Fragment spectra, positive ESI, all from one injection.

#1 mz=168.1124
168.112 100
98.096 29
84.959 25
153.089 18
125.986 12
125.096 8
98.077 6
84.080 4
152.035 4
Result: Ion formula C8H14N3O+; adduct and structure open. This scan alone may not settle the call. tR 1.3 min.

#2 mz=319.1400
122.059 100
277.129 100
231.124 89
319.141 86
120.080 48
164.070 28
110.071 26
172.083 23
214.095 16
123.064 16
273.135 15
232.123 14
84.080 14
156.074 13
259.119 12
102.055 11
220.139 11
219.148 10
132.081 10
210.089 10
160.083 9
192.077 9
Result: Likely formula C15H18N4O4 ([M+H]+, ion C15H19N4O4+). Class: Carboxylic acids and derivatives. tR 1.3 min.
Annotated peaks: 84.080 C5H10N+ | 102.055 C4H8NO2+ | 110.071 C5H8N3+ | 122.059 C7H8NO+ | 132.081 C9H10N+ | 164.070 C9H10NO2+ | 192.077 C9H10N3O2+ | 214.095 C9H14N2O4+• | 219.148 C13H19N2O+ loss of C2N2O3 | 231.124 C12H15N4O+ loss of C3H4O3 | 259.119 C13H15N4O2+ loss of C2H4O2 | 273.135 C14H17N4O2+ loss of CH2O2 | 277.129 C13H17N4O3+ loss of C2H2O | 319.141 C15H19N4O4+ (precursor)
Chance of each structure for C15H18N4O4 [M+H]+: 17% CC(=O)c1cccn1CCC(=O)NC(Cc1cnc[nH]1)C(=O)O (in silico) | 83% other

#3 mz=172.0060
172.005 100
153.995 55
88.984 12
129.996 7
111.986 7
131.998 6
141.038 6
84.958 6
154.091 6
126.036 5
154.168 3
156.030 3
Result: Likely formula C6H5NO3S ([M+H]+, ion C6H6NO3S+). tR 1.3 min.
Annotated peaks: 111.986 C4H2NOS+ loss of C2H4O2 | 129.996 C4H4NO2S+ loss of C2H2O | 153.995 C6H4NO2S+ loss of H2O | 172.005 C6H6NO3S+ (precursor)

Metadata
Study organism: Homo sapiens
Instrument: maXis
Study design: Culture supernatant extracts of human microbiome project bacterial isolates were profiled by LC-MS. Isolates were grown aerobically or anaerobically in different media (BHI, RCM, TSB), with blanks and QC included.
Material: culture supernatant
Strain: Enterococcus faecalis R712
Extract: SPE, 100% methanol elution
Method: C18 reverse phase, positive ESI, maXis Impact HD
Setting: aerobic
Medium: reinforced clostridial medium
Data set: HMP cultures full set
MassIVE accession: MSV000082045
